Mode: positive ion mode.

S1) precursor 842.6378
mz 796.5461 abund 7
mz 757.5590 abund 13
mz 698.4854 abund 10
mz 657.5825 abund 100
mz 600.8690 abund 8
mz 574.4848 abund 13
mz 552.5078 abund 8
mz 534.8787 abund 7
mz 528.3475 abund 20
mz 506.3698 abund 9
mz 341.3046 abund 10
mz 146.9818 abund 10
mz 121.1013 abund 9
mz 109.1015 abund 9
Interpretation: Fragments with one fitting formula: 121.1013 C9H13+, 109.1015 C8H13+. tR 20.4 min.

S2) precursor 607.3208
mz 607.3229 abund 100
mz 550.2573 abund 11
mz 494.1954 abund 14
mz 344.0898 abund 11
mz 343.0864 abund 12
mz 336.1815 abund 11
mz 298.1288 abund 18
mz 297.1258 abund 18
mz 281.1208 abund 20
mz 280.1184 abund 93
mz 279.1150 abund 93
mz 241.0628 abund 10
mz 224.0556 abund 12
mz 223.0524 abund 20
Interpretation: Best ion formula, uncertain: C33H51O6P2+. The selected precursor is its M+2 isotope peak. tR 20.5 min.

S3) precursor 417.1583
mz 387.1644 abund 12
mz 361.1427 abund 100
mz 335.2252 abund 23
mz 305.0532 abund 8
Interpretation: Ion formula C19H31O6P2+; adduct and structure open. This scan alone may not settle the call. Some main peaks are unassigned, so the spectrum may be mixed. tR 20.5 min.

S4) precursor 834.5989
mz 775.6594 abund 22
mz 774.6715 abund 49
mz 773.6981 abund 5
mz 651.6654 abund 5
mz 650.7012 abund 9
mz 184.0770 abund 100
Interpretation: Best ion formula, uncertain: C48H85NO8P+. tR 20.6 min.

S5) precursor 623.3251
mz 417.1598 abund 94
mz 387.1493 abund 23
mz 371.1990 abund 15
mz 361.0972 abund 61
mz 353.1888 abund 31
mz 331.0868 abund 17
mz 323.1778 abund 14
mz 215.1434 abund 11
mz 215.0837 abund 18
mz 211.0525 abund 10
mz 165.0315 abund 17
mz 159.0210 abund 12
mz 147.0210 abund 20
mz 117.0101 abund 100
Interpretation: Best ion formula, uncertain: C33H53O7P2+. This ion alone may not settle the call. (p = 0.81). tR 20.6 min.

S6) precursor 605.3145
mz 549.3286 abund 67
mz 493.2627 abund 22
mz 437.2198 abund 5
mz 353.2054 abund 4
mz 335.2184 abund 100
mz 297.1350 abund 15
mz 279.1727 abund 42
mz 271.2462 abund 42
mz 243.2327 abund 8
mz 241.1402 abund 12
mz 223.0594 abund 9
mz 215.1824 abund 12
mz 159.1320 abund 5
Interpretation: Ion formula C33H51O6P2+; adduct and structure open. This scan alone may not settle the call. tR 20.6 min.

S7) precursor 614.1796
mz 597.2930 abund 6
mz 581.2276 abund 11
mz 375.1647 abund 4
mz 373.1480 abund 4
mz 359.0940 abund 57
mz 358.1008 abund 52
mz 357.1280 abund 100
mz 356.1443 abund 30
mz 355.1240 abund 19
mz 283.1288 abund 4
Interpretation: Formula candidates: C29H32N3O10S+ (score 0.13, explains 79%). tR 20.7 min.

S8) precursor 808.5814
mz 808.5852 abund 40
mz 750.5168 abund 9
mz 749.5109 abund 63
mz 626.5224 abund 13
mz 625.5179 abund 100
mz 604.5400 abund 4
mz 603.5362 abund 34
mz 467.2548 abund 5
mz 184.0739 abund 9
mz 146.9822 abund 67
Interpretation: Mass differences fit C3H9N to 749.5109. Ion C44H84NNaO8P+, likely [M+Na]+ of C44H84NO8P; structure open. (p = 0.70). tR 20.8 min.

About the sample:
Sample origin: Homo sapiens
Mass spectrometer: LTQ Orbitrap Velos
Method: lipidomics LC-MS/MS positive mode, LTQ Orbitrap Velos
Treatment: mock infection (no virus)
Time: 8 h
Extract: chloroform/methanol lipid phase (MPLEx)
Material: hepatocarcinoma cell line cells
Project: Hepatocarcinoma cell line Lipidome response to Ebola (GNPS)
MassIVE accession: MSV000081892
